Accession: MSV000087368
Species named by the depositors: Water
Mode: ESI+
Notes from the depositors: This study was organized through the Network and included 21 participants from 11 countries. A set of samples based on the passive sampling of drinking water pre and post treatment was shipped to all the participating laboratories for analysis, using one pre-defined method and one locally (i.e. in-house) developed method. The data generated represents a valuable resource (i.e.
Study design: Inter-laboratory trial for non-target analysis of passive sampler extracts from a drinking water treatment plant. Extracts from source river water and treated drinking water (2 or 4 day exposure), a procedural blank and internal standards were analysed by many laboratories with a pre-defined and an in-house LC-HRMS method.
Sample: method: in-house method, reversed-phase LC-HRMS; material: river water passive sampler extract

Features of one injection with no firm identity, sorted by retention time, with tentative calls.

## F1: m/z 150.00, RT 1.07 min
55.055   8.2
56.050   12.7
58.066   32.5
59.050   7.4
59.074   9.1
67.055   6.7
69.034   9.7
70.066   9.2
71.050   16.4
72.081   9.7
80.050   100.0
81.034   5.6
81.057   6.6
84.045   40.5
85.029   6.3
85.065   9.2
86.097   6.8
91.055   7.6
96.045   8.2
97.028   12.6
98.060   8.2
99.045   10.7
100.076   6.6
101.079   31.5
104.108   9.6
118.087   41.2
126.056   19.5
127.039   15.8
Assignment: By mass alone: 85.029 C4H5O2+.

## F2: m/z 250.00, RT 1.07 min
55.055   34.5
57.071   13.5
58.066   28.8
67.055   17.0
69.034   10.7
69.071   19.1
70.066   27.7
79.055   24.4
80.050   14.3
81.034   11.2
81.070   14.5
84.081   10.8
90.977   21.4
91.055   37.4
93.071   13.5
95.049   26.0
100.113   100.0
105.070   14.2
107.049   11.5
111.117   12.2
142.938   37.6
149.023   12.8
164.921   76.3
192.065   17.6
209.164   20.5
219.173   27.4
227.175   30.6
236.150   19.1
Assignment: By mass alone: 95.049 C6H7O+, 80.050 C5H6N+.

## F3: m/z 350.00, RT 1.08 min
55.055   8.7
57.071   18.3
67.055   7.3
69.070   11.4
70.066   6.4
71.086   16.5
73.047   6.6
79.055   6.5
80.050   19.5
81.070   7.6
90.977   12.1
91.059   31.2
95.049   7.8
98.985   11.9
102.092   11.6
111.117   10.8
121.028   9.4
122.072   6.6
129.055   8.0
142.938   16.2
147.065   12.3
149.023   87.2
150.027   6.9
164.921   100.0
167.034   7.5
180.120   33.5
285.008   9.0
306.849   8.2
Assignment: By mass alone: 129.055 C6H9O3+, 122.072 C6H8N3+, 111.117 C8H15+, 95.049 C6H7O+, 81.070 C6H9+, 80.050 C5H6N+, 70.066 C4H8N+.
